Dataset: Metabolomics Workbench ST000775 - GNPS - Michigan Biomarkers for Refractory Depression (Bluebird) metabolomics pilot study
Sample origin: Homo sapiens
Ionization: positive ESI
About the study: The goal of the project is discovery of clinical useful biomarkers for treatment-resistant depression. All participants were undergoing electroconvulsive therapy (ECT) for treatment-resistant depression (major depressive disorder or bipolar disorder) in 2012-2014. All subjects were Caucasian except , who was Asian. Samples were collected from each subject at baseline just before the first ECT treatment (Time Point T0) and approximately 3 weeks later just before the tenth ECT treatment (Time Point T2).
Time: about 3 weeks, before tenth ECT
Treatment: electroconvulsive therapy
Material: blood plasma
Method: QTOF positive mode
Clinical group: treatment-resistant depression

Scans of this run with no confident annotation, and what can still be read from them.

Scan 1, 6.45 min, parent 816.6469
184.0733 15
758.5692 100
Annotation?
Ion C46H91NO8P+, likely [M+H]+ of C46H90NO8P; structure open. Likely class: Glycerophospholipids.
Annotated peaks: 184.0733 = C5H15NO4P+; 758.5692 = C42H81NO8P+ (C4H10 lost)

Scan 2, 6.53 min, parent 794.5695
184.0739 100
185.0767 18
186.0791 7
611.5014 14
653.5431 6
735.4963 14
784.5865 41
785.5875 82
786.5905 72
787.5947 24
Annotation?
The ion is C45H81NO8P+.

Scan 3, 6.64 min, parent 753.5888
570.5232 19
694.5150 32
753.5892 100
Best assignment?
Likely the lipid SM 36:1;O2 (C41H83N2O6P, [M+Na]+).
Annotated peaks: 694.5150 = C38H74NNaO6P+ (C3H9N lost); 753.5892 = C41H83N2NaO6P+ (precursor)

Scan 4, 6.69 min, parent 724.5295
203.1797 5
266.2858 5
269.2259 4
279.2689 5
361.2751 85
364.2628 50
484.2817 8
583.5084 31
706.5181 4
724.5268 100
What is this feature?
Tentatively the lipid PE O-36:5 (C41H74NO7P, [M+H]+).
Annotated peaks: 203.1797 = C15H23+; 266.2858 = C18H36N+; 269.2259 = C20H29+; 279.2689 = C19H35O+; 361.2751 = C23H37O3+; 484.2817 = C25H43NO6P+; 583.5084 = C39H67O3+; 706.5181 = C41H73NO6P+ (H2O lost); 724.5268 = C41H75NO7P+ (precursor)

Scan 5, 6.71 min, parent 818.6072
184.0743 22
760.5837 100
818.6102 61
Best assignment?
Likely the lipid PC O-40:7 (C48H84NO7P, [M+H]+).
Annotated peaks: 184.0743 = C5H15NO4P+; 760.5837 = C46H81O6P+•; 818.6102 = C48H85NO7P+ (precursor)

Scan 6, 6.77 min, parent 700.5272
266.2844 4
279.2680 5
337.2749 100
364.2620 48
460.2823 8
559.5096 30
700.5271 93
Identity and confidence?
Tentatively the lipid PE O-34:3 (C39H74NO7P, [M+H]+).
Annotated peaks: 266.2844 = C18H36N+; 279.2680 = C19H35O+; 337.2749 = C21H37O3+; 364.2620 = C18H39NO4P+; 460.2823 = C23H43NO6P+; 559.5096 = C37H67O3+; 700.5271 = C39H75NO7P+ (precursor)

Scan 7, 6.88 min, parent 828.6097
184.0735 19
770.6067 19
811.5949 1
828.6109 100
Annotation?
Tentatively the lipid PC 38:3;O (C46H86NO9P, [M+H]+).
Annotated peaks: 184.0735 = C5H15NO4P+; 770.6067 = C44H85NO7P+ (C2H2O2 lost); 828.6109 = C46H87NO9P+ (precursor)

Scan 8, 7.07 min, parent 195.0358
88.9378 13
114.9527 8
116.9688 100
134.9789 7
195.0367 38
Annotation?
Likely inorganic or metal-containing ion.

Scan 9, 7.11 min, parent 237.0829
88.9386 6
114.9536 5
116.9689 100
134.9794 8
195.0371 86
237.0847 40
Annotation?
Reads as calcium adduct ion (CaC8H21O3S+).

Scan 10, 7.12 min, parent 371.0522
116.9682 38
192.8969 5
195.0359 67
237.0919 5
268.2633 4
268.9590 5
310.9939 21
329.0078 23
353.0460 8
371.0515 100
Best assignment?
Likely metal adduct ion. This scan alone may not settle the call.

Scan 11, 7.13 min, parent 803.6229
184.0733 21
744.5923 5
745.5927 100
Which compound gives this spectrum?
Tentative composition C44H88N2O8P+.
Annotated peaks: 184.0733 = C5H15NO4P+; 744.5923 = C42H83NO7P+ (C2H5NO lost); 745.5927 = C41H82N2O7P+ (C3H6O lost)

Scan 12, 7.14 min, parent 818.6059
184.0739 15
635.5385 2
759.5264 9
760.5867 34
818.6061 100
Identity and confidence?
Tentative composition C48H85NO7P+.

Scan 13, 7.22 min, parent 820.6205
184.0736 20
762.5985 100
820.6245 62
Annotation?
Likely the lipid PC O-40:6 (C48H86NO7P, [M+H]+).
Annotated peaks: 184.0736 = C5H15NO4P+; 762.5985 = C46H83O6P+•; 820.6245 = C48H87NO7P+ (precursor)

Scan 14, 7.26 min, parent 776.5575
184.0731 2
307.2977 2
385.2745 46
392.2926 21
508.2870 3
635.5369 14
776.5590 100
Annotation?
Tentatively the lipid PE O-40:7 (C45H78NO7P, [M+H]+).
Annotated peaks: 184.0731 = C5H15NO4P+; 392.2926 = C20H43NO4P+; 508.2870 = C27H43NO6P+; 776.5590 = C45H79NO7P+ (precursor)

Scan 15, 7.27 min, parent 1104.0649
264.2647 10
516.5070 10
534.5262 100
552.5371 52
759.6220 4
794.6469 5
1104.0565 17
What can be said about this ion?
Tentative composition C70H139N2O6+. Much of the strong signal is not assigned to this ion.

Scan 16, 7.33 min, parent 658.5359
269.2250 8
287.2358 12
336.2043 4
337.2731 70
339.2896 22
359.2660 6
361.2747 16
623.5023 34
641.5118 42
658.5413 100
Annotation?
Tentative composition C41H72NO5+.
Annotated peaks: 337.2731 = C21H37O3+; 339.2896 = C21H39O3+; 361.2747 = C23H37O3+; 623.5023 = C41H67O4+ (H2O + NH3 lost); 658.5413 = C41H72NO5+ (precursor)

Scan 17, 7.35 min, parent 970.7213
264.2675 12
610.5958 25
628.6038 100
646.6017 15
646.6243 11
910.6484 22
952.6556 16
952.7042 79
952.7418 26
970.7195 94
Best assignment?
Likely the lipid Hex2Cer 42:3;O2 (C54H99NO13, [M+H]+).

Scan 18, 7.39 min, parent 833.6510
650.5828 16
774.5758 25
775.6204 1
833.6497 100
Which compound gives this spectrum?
Likely the lipid SM 42:3;O2 (C47H91N2O6P, [M+Na]+).
Annotated peaks: 774.5758 = C44H82NNaO6P+ (C3H9N lost); 833.6497 = C47H91N2NaO6P+ (precursor)

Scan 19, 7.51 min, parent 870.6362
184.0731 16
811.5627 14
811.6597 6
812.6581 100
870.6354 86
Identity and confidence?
Tentative composition C50H90NNaO7P+. This scan alone may not settle the call.

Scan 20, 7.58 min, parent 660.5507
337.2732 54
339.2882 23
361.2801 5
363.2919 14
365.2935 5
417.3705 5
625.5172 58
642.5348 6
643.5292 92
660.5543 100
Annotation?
Precursor loses NH3 to 643.5292, H2O + NH3 to 625.5172.

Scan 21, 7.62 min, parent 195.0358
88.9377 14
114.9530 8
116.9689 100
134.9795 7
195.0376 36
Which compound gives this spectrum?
Likely inorganic or metal-containing ion.

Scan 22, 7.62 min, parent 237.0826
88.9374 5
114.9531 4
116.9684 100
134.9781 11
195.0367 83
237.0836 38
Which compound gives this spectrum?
Reads as calcium adduct ion (CaC8H21O3S+).

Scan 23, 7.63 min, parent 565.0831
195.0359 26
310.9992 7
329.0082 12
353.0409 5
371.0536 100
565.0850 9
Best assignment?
Formula candidates: C16H27N2O16P2+ (score 0.21, explains 94%); C27H22N2O8PS+ (score 0.13, explains 100%).

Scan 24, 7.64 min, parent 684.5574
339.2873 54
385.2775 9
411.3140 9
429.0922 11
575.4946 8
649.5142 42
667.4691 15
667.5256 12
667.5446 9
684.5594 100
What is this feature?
The ion is C43H74NO5+. This scan alone may not settle the call.

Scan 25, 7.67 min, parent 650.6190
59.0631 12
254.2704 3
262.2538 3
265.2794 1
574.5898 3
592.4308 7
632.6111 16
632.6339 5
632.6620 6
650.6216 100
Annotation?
Likely inorganic or metal-containing ion. This scan alone may not settle the call.

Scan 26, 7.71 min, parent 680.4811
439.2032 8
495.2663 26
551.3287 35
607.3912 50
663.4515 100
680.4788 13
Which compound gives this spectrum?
The ion is C42H67NO4P+. Likely class: Organic phosphoric acids and derivatives.
Annotated peaks: 439.2032 = C26H32O4P+; 495.2663 = C30H40O4P+; 551.3287 = C34H48O4P+; 607.3912 = C38H56O4P+ (C4H11N lost); 680.4788 = C42H67NO4P+ (precursor)

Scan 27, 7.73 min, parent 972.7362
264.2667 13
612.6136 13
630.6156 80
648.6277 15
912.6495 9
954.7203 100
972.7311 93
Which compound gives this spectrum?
The ion is C54H102NO13+. This scan alone may not settle the call.

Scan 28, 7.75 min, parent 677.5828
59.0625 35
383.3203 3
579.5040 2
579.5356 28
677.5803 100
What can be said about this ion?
The ion is C41H77N2O5+. This ion alone may not settle the call.

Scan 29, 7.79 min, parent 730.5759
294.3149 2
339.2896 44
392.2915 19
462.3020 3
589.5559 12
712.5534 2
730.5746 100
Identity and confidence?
Tentatively the lipid PE O-36:2 (C41H80NO7P, [M+H]+).
Annotated peaks: 294.3149 = C20H40N+; 339.2896 = C21H39O3+; 392.2915 = C20H43NO4P+; 462.3020 = C23H45NO6P+; 589.5559 = C39H73O3+; 730.5746 = C41H81NO7P+ (precursor)

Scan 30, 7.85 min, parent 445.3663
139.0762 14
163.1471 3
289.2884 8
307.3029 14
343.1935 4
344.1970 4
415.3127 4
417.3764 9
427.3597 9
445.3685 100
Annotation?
Precursor loses H2O to 427.3597.

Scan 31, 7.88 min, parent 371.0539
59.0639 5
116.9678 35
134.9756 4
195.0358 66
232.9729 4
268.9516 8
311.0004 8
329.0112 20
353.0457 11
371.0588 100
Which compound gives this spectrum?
Likely metal adduct ion.

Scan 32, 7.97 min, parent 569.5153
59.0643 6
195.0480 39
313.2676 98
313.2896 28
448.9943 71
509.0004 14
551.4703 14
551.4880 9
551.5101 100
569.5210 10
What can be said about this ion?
The ion is C35H69O5+. This scan alone may not settle the call. Much of the strong signal is not assigned to this ion.

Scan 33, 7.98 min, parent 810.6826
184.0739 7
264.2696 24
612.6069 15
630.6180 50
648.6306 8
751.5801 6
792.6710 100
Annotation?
Tentatively the lipid HexCer 42:2;O2 (C48H91NO8, [M+H]+).
Annotated peaks: 264.2696 = C18H34N+; 630.6180 = C42H80NO2+; 648.6306 = C42H82NO3+; 792.6710 = C48H90NO7+ (H2O lost)

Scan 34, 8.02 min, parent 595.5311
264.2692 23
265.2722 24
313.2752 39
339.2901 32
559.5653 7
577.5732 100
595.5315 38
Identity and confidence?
Tentative composition C37H71O5+. Much of the strong signal is not assigned to this ion.
